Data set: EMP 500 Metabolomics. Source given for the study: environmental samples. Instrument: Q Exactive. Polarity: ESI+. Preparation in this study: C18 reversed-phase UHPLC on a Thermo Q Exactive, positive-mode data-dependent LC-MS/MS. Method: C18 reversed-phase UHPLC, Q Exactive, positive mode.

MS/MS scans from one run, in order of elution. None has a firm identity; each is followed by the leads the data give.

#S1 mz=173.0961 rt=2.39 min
strong (>30%): 173.0961 [C12H13O+ (precursor)] 109.1012
medium (5-30%): 145.0649 [C10H9O+] 145.1012 [C11H13+] 67.0546 [C5H7+] 150.0143 155.0856 [C12H11+] 107.0492 [C7H7O+] 69.0338 [C4H5O+] 122.0193 95.0856 91.0542 [C7H7+] 117.0699 [C9H9+] 131.0492 [C9H7O+]
Annotation?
Ion formula C12H13O+; adduct and structure open.

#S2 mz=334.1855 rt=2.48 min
strong (>30%): 299.1483 [C15H23O6+] 133.1012 [C10H13+] 225.1123 [C12H17O4+] 161.0962 [C11H13O+]
medium (5-30%): 189.0910 [C12H13O2+] 179.1066 [C11H15O2+] 151.1118 [C10H15O+] 207.1015 [C12H15O3+] 93.0699 [C7H9+] 83.0856 [C6H11+] 99.0076 [C4H3O3+] 91.0542 [C7H7+] 119.0855 [C9H11+] 109.0284 [C6H5O2+]
What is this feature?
A weak lead: MG 12:3;O3, C15H24O7, [M+NH4]+.

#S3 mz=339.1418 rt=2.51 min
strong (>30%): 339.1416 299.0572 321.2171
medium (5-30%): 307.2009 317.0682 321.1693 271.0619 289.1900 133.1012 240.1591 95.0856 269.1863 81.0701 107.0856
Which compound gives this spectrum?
Fragments with one fitting formula: 133.1012 C10H13+, 107.0856 C8H11+, 95.0856 C7H11+, 81.0701 C6H9+. No confident formula. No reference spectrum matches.

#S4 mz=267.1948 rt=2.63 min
strong (>30%): 81.0700 [C6H9+] 95.0856 [C7H11+] 249.1869 93.0699 [C7H9+] 263.1067 121.1012 109.0649 [C7H9O+] 119.0856 [C9H11+] 71.0494 [C4H7O+] 107.0856 [C8H11+] 67.0546 [C5H7+] 79.0544 [C6H7+] 133.1012 [C10H13+] 69.0702 [C5H9+]
What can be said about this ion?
Ion C16H27O3+, likely [M+H]+ of C16H26O3; structure open.
Candidates for C16H26O3 [M+H]+, with the chance of each: 9-(5-propylfuran-2-yl)nonanoic acid, CCCc1ccc(CCCCCCCCC(=O)O)o1 0.24; 5-Butyl-2-furanoctanoic acid, CCCCc1ccc(CCCCCCCC(=O)O)o1 0.13; not listed 0.63

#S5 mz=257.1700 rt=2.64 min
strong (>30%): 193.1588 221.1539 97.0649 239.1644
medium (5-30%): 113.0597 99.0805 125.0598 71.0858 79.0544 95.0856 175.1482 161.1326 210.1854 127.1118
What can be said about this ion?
Fragments with one fitting formula: 127.1118 C8H15O+, 99.0805 C6H11O+, 97.0649 C6H9O+, 95.0856 C7H11+, 79.0544 C6H7+, 71.0858 C5H11+. No confident formula. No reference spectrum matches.

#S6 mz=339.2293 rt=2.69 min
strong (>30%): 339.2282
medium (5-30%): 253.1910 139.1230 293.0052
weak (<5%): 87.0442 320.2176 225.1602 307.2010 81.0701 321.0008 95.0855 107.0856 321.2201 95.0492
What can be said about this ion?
Neutral losses: H2O to 321.2201. Fragments with one fitting formula: 139.1230 C8H15N2+, 107.0856 C8H11+, 95.0855 C7H11+, 95.0492 C6H7O+, 87.0442 C4H7O2+, 81.0701 C6H9+. No confident formula. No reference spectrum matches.

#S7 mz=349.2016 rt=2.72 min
strong (>30%): 349.1990 [C20H29O5+ (precursor)] 137.0459 285.1841 [C19H25O2+] 331.1902 [C20H27O4+] 109.1011 [C8H13+]
medium (5-30%): 81.0700 [C6H9+] 95.0856 [C7H11+] 107.0855 [C8H11+] 303.1942 [C19H27O3+] 133.1013 [C10H13+] 67.0546 [C5H7+] 121.1012 93.0700 [C7H9+] 119.0855 [C9H11+]
Which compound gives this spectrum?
Best ion formula, uncertain: C20H29O5+.

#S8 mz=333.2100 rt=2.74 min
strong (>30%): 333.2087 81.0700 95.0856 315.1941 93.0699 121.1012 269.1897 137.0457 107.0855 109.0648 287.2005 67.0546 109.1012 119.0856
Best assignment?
Best ion formula, uncertain: C16H30NO6+. What was isolated is the M+1 isotope of that ion.

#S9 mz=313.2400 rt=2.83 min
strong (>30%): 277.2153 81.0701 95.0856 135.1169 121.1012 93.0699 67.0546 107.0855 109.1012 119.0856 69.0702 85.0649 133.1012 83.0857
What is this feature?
Fragments with one fitting formula: 135.1169 C10H15+, 109.1012 C8H13+, 107.0855 C8H11+, 95.0856 C7H11+, 93.0699 C7H9+, 85.0649 C5H9O+, 83.0857 C6H11+, 81.0701 C6H9+, 69.0702 C5H9+, 67.0546 C5H7+. No confident formula. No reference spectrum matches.

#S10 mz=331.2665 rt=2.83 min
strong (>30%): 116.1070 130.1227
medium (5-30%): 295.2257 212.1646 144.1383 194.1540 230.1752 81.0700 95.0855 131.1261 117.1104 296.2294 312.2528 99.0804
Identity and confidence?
Fragments with one fitting formula: 130.1227 C7H16NO+, 116.1070 C6H14NO+, 99.0804 C6H11O+, 95.0855 C7H11+, 81.0700 C6H9+. No confident formula. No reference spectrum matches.

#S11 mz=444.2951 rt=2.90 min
strong (>30%): 158.0813 [C7H12NO3+]
medium (5-30%): 444.2970 [C23H42NO7+ (precursor)] 112.0757 116.0706 330.1910 [C16H28NO6+] 302.1955 [C15H28NO5+] 132.1020 70.0654 252.1593 [C14H22NO3+] 98.0601 142.0863 86.0601 258.1700 [C13H24NO4+] 139.1118 [C9H15O+]
Best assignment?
Ion formula C23H42NO7+; adduct and structure open. This scan alone may not settle the call.

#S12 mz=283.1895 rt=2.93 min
strong (>30%): 259.0851 95.0855 [C7H11+] 247.1692 [C16H23O2+] 265.1795 [C16H25O3+] 81.0700 [C6H9+] 67.0546 [C5H7+] 277.0955
medium (5-30%): 109.1012 [C8H13+] 93.0699 [C7H9+] 83.0857 [C6H11+] 260.0884 99.0805 [C6H11O+] 107.0855 [C8H11+] 79.0544 [C6H7+]
What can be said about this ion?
Ion formula C16H27O4+; adduct and structure open.

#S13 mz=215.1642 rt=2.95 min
strong (>30%): 161.1325 [C12H17+] 95.0855 [C7H11+] 179.1431 [C12H19O+] 81.0700 [C6H9+] 119.0856 [C9H11+]
medium (5-30%): 133.1012 [C10H13+] 135.1168 [C10H15+] 137.1324 [C10H17+] 105.0699 [C8H9+] 97.0648 [C6H9O+] 83.0856 [C6H11+] 69.0702 [C5H9+] 67.0546 [C5H7+] 121.1012
Identity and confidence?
Ion C12H23O3+, likely [M+H]+ of C12H22O3; structure open.

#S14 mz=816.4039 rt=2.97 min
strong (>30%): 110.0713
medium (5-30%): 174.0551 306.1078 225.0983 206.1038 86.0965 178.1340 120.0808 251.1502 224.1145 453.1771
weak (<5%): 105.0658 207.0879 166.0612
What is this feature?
Fragments with one fitting formula: 120.0808 C8H10N+, 110.0713 C5H8N3+, 86.0965 C5H12N+. No confident formula. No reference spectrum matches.

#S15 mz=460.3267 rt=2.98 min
strong (>30%): 174.1126 [C8H16NO3+] 128.1070 [C7H14NO+]
medium (5-30%): 460.3330 146.0813 [C6H12NO3+] 274.2010 [C14H28NO4+] 86.0965 [C5H12N+] 270.2063 [C15H28NO3+] 118.0499 [C4H8NO3+]
weak (<5%): 95.0856 [C7H11+] 316.2119 [C16H30NO5+] 81.0701 [C6H9+] 146.1177 [C7H16NO2+] 128.0707 [C6H10NO2+] 175.1157
Best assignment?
Best ion formula, uncertain: C24H46NO7+. This scan alone may not settle the call.

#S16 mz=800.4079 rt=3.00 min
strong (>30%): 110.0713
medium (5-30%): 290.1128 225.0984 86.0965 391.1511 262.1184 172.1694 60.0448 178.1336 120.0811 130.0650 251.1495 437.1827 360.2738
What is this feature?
Fragments with one fitting formula: 130.0650 C9H8N+, 120.0811 C8H10N+, 110.0713 C5H8N3+, 86.0965 C5H12N+, 60.0448 C2H6NO+. No confident formula. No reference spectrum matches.

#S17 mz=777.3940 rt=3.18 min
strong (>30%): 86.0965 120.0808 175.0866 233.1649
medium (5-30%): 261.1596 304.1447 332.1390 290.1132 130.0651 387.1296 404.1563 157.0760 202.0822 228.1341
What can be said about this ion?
Fragments with one fitting formula: 157.0760 C10H9N2+, 130.0651 C9H8N+, 120.0808 C8H10N+, 86.0965 C5H12N+. No confident formula. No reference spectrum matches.

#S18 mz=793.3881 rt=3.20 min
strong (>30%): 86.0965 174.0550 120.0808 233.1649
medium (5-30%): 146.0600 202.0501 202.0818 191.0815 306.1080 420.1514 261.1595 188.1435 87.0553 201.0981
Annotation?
Fragments with one fitting formula: 120.0808 C8H10N+, 87.0553 C3H7N2O+, 86.0965 C5H12N+. No confident formula. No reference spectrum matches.

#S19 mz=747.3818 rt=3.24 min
strong (>30%): 159.0917 [C10H11N2+] 120.0808 [C8H10N+] 86.0965 [C5H12N+]
medium (5-30%): 72.0811 [C4H10N+] 130.0652 [C9H8N+] 274.1184 [C14H16N3O3+] 388.1615 [C18H22N5O5+] 371.1344 [C18H19N4O5+] 370.1511 219.1496 [C13H19N2O+] 233.1651 [C14H21N2O+] 202.0821 [C7H12N3O4+] 334.1531 247.1443 [C14H19N2O2+]
Which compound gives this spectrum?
Best ion formula, uncertain: C38H51N8O8+. Likely class: Carboxylic acids and derivatives.
Candidates for C38H50N8O8 [M+H]+, with the chance of each: CCCC1NC(=O)C(CC(C)C)NC(=O)C(CN)NC(=O)C(Cc2ccccc2)NC(=O)C(Cc2c[nH]c3ccccc23)NC(=O)C(CC(=O)O)NC1=O 0.08; CC(C)CC1NC(=O)C(C(C)C)NC(=O)C(CO)NC(=O)C(CC(N)=O)NC(=O)C(Cc2c[nH]c3ccccc23)NC(=O)C(Cc2ccccc2)NC1=O (in silico) 0.04; Asperheptatide D, CC1NC(=O)C(Cc2c[nH]c3ccccc23)NC(=O)C(CO)NC(=O)C(C(C)C)NC(=O)C(Cc2ccccc2)NC(=O)C(C(C)C)NC(=O)CNC1=O 0.04; not listed 0.84

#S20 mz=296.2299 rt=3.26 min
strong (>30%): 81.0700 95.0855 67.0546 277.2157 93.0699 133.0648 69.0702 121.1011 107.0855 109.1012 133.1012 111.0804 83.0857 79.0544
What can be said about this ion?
A weak lead: FA 18:3;O, C18H30O3, [M+H]+. What was isolated is the M+1 isotope of that ion.

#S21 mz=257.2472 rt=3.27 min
strong (>30%): 95.0856 [C7H11+] 81.0701 [C6H9+] 83.0857 [C6H11+] 109.1013 [C8H13+] 69.0702 [C5H9+] 67.0546 [C5H7+] 71.0858 [C5H11+] 221.1542
medium (5-30%): 145.1012 97.1013 [C7H13+] 99.0805 [C6H11O+] 193.1587 57.0704 [C4H9+] 239.1611
Identity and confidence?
Ion C16H33O2+, likely [M+H]+ of C16H32O2; structure open.

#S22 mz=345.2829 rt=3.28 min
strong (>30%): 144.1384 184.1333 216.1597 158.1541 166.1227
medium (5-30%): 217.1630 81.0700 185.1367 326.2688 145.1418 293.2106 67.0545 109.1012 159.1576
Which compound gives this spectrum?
Fragments with one fitting formula: 144.1384 C8H18NO+, 109.1012 C8H13+, 81.0700 C6H9+, 67.0545 C5H7+. No confident formula. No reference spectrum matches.

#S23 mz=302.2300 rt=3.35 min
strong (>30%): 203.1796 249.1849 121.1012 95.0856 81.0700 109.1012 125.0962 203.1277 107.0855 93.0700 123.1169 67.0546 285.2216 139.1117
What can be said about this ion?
Fragments with one fitting formula: 95.0856 C7H11+, 93.0700 C7H9+, 81.0700 C6H9+, 67.0546 C5H7+. No confident formula. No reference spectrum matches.

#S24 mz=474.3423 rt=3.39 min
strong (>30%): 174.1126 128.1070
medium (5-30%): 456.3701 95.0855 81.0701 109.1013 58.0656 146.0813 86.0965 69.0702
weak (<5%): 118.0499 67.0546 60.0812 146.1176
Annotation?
Ranked ion formulas (unconfirmed): C25H48NO7+ (89% of fragment height). Under C25H48NO7+: main product ions: 174.1126 C8H16NO3+, 146.1176 C7H16NO2+, 146.0813 C6H12NO3+, 128.1070 C7H14NO+, 118.0499 C4H8NO3+, 109.1013 C8H13+, 95.0855 C7H11+, 86.0965 C5H12N+, 81.0701 C6H9+, 69.0702 C5H9+, 67.0546 C5H7+, 60.0812 C3H10N+, 58.0656 C3H8N+. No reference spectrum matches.

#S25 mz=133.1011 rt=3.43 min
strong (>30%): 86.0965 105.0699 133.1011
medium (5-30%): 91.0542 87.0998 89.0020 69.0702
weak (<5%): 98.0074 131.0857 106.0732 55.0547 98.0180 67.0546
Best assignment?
Neutral losses: C2H4 to 105.0699, C3H6 to 91.0542. Fragments with one fitting formula: 105.0699 C8H9+, 91.0542 C7H7+, 69.0702 C5H9+. No confident formula. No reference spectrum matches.

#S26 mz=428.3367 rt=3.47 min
strong (>30%): 242.2115 [C14H28NO2+]
medium (5-30%): 196.2060 [C13H26N+] 286.2007 [C15H28NO4+] 240.1958 [C14H26NO2+] 86.0965 243.2146
weak (<5%): 119.0856 [C9H11+] 186.1489 133.0648 314.2318 88.0394 71.0858 428.3355 [C24H46NO5+ (precursor)] 69.0701
Best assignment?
Best ion formula, uncertain: C24H46NO5+. This scan alone may not settle the call.

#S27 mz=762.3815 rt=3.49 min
strong (>30%): 159.0918 [C10H11N2+] 86.0965 [C5H12N+] 120.0808 [C8H10N+]
medium (5-30%): 233.1651 [C14H21N2O+] 371.1356 274.1183 [C14H16N3O3+] 130.0652 [C9H8N+] 187.0863 [C11H11N2O+] 261.1617 246.1232 [C13H16N3O2+] 227.1545 [C15H19N2+] 389.1465 [C18H21N4O6+] 199.1802 [C11H23N2O+] 256.1085 [C14H14N3O2+]
Identity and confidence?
Ion C39H52N7O9+, likely [M+H]+ of C39H51N7O9; structure open.

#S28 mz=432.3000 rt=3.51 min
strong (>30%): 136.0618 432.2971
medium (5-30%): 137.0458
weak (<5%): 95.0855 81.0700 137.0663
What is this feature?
Fragments with one fitting formula: 137.0458 C5H5N4O+, 136.0618 C5H6N5+. No confident formula. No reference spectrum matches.

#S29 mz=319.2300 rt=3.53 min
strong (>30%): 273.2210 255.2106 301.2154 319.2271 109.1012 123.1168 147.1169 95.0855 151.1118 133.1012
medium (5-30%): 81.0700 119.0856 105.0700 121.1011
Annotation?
Fragments with one fitting formula: 119.0856 C9H11+, 109.1012 C8H13+, 105.0700 C8H9+, 95.0855 C7H11+, 81.0700 C6H9+. No confident formula. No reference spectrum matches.
